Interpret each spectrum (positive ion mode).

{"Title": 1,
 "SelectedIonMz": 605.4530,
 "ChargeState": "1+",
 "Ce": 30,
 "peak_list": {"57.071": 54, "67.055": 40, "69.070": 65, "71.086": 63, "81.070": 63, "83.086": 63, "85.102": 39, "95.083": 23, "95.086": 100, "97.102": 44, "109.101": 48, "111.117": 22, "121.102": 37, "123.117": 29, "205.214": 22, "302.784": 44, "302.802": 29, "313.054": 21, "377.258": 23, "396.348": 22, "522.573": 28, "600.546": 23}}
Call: Ion formula probably C35H66KO5+. Retention time: 820 s.
Fragment ions: 57.071 = C4H9+; 67.055 = C5H7+; 69.070 = C5H9+; 71.086 = C5H11+; 81.070 = C6H9+; 83.086 = C6H11+; 85.102 = C6H13+; 95.086 = C7H11+; 97.102 = C7H13+; 109.101 = C8H13+; 111.117 = C8H15+; 121.102 = C9H13+; 123.117 = C9H15+

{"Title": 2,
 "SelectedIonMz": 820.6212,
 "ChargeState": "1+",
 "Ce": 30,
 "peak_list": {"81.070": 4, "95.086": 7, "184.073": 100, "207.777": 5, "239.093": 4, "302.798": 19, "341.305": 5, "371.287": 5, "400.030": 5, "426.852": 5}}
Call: Ion C48H87NO7P+, likely [M+H]+ of C48H86NO7P; structure open. Confidence 0.75. The spectrum may be mixed. Retention time: 822 s.
Fragment ions: 81.070 = C6H9+; 95.086 = C7H11+; 184.073 = C5H15NO4P+; 341.305 = C21H41O3+

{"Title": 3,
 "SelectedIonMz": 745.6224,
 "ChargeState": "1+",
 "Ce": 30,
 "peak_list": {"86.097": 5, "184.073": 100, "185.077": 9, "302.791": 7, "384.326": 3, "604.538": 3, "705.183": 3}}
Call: Probably SM 37:1;O2, C42H85N2O6P, as [M+H]+. Confidence 0.86. The spectrum may be mixed. Retention time: 821 s.
Fragment ions: 86.097 = C5H12N+; 184.073 = C5H15NO4P+

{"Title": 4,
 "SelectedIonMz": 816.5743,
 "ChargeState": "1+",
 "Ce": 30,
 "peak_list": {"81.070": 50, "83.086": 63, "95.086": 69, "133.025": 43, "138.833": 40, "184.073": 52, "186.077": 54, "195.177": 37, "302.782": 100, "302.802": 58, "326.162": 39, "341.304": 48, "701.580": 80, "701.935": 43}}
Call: Ion formula probably C44H83NO10P+. Retention time: 819 s.

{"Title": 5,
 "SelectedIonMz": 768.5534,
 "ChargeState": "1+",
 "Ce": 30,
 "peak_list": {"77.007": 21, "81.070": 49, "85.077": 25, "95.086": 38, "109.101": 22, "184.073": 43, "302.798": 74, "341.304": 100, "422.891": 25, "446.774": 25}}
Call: Ion formula probably C43H79NO8P+. Retention time: 820 s.

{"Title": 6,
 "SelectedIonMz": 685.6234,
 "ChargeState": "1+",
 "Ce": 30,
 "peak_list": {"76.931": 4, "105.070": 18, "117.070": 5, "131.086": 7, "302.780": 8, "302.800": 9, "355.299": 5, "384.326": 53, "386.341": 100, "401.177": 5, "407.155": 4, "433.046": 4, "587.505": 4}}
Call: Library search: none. Formula: undetermined. Retention time: 823 s.

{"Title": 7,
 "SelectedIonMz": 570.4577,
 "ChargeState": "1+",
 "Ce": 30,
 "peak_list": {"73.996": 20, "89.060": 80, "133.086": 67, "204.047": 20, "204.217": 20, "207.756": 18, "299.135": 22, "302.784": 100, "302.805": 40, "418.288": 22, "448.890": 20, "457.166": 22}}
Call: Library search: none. Formula: undetermined. Retention time: 822 s.

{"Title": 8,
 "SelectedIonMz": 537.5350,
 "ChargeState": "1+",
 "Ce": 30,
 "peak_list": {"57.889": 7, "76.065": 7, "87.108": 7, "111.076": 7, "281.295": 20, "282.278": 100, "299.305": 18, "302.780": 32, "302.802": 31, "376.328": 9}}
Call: Ion C34H69N2O2+, likely [M+H]+ of C34H68N2O2; structure open. Retention time: 821 s.

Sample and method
MS platform: Thermo Q Exactive HF-X Orbitrap
Study design: Hep3B liver cells expressing wild type or I148M mutant PNPLA3 were grown with or without oleic acid to study effects on the cellular lipidome. The design crosses genotype with oleic acid supplementation, with three biological replicates and technical injections each.
Run type: pooled QC
Method: data-dependent MS2, positive mode
Sample metadata: chromatography: Reversed phase; Thermo Accucore C30 (150 x 2.1mm,2.6um); material: Hep3B Cells
Study: Hep3B PNPLA3 wild type and PNPLA3(I148M) lipidomics
